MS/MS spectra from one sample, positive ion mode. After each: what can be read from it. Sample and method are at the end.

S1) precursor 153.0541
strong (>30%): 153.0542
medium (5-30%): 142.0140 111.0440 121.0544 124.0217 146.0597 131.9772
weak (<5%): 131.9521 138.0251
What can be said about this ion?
Ion formula probably C8H9O3+. This scan alone may not settle the call. RT 98 s.

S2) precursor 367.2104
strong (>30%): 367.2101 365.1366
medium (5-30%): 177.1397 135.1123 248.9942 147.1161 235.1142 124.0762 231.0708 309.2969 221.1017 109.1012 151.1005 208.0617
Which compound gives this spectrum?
Low-mass fragments fit 147.1161 C11H15+, 135.1123 C5H15N2O2+, 124.0762 C7H10NO+, 109.1012 C8H13+. No confident formula. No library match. RT 226 s.

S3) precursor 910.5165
strong (>30%): 568.3987 [C35H54NO5+] 586.4229 [C36H58O6+•]
medium (5-30%): 587.4203 [C35H57NO6+•] 393.3509 [C29H45+] 201.1621 569.4021 570.4135 [C35H56NO5+] 541.0789 465.2317 [C21H37O11+] 523.0209 421.3398 453.2089 [C33H27NO+•] 554.6672 761.0802
Annotation?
Ion formula probably C47H76NO16+. RT 270 s.

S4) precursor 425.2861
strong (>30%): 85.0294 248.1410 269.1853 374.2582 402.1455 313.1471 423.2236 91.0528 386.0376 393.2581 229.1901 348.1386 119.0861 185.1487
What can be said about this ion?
Neutral losses: CH4O to 393.2581. Low-mass fragments fit 119.0861 C9H11+. No confident formula. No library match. RT 402 s.

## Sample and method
Sample origin: Homo sapiens
Instrument: impact
Study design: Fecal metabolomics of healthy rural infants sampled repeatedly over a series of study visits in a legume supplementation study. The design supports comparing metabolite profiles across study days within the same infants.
Clinical group: healthy
Extract: ethanol-water (9:1)
Time: day 6
Method: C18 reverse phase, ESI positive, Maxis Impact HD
Material: feces
Study: Malawi Legume Study
Repository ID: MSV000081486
